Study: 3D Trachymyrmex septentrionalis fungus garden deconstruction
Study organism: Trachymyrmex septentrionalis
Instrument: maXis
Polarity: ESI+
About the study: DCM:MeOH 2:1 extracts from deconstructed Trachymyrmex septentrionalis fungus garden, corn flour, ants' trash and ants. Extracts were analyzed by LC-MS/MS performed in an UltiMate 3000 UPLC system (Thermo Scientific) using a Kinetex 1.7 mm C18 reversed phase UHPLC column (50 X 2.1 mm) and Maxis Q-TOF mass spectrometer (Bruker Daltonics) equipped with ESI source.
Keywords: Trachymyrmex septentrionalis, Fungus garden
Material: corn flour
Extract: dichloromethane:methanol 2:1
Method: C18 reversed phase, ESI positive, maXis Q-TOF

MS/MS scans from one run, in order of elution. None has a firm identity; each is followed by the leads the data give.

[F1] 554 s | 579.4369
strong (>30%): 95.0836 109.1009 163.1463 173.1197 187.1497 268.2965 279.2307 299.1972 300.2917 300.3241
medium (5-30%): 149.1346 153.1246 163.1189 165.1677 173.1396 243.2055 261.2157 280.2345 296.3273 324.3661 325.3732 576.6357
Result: Small ions: 173.1396 C7H17N4O+, 109.1009 C8H13+.

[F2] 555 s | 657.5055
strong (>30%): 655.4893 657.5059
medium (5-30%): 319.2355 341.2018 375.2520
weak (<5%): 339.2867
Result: Ion formula C39H70NaO6+; adduct and structure open.

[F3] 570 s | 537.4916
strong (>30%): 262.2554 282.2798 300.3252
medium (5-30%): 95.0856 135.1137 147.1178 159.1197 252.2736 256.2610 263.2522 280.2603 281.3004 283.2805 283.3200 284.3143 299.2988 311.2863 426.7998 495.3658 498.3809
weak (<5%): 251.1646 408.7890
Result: Small ions: 147.1178 C11H15+, 95.0856 C7H11+.

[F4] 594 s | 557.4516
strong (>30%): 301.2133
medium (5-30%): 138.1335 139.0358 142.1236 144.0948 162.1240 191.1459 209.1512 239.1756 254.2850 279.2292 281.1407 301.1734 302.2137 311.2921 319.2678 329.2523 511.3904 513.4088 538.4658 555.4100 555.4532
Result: Small ions: 162.1240 C6H16N3O2+, 142.1236 C8H16NO+.

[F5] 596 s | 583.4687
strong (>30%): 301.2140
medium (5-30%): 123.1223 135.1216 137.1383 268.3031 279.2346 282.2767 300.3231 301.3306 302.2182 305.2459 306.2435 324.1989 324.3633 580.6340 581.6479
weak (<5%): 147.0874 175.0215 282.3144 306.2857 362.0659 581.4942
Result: Tentative composition C36H64NaO4+. A better scan would help confirm this. Confidence 0.73.
Peak assignments: m/z 305.2459 C18H34NaO2+; m/z 301.2140 C18H30NaO2+; m/z 279.2346 C18H31O2+

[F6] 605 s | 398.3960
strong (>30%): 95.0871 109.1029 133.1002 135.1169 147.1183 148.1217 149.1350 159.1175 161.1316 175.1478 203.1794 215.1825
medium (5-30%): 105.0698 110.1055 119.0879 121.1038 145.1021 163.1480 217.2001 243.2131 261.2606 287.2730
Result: Tentative composition C25H52NO2+. A better scan would help confirm this.

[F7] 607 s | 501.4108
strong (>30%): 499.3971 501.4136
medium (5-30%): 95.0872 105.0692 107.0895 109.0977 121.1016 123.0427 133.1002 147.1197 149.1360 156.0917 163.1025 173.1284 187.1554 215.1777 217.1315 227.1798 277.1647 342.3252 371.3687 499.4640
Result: Small ions: 121.1016 C9H13+.

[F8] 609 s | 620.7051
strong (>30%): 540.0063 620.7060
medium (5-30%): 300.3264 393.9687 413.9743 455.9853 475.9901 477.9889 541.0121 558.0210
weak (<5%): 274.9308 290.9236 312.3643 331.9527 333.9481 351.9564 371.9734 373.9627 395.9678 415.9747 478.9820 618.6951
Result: Reads as inorganic or metal-containing ion. Confidence 0.80.

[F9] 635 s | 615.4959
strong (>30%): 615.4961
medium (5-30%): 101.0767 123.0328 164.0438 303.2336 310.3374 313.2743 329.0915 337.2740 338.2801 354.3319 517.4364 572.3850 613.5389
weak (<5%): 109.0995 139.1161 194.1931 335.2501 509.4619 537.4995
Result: Tentative composition C37H68NaO5+.

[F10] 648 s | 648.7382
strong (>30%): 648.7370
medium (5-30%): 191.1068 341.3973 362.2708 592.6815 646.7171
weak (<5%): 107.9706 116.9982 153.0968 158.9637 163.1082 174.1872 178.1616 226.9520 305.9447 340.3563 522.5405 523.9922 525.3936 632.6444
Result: Tentative composition C45H94N+. A better scan would help confirm this.

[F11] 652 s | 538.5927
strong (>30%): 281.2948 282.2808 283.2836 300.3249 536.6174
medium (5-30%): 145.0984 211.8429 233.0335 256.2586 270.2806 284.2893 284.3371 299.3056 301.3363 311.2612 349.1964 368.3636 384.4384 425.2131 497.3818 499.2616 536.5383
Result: Ion formula C36H76NO+; adduct and structure open. A better scan would help confirm this.

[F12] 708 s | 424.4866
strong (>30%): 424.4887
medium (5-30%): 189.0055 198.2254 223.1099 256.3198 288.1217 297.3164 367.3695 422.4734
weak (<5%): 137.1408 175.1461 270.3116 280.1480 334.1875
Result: Tentative composition C29H62N+.

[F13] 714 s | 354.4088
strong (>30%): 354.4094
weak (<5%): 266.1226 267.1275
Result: Tentative composition C24H52N+. A better scan would help confirm this.

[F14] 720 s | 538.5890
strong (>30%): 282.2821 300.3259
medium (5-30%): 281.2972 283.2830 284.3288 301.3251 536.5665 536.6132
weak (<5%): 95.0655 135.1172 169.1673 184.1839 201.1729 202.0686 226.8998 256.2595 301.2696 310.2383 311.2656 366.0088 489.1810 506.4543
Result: Ion formula C36H76NO+; adduct and structure open. A better scan would help confirm this. Confidence 0.92.
Peak assignments: m/z 300.3259 C19H42NO+

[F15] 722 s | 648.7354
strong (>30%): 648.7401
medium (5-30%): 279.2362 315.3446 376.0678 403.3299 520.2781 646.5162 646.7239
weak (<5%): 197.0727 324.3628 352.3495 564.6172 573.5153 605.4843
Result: Tentative composition C45H94N+.

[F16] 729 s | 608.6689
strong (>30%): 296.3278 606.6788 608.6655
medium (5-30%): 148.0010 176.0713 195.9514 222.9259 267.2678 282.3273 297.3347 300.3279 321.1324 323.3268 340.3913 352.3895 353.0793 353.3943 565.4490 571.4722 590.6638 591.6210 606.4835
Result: Mass differences fit H2O to 590.6638.
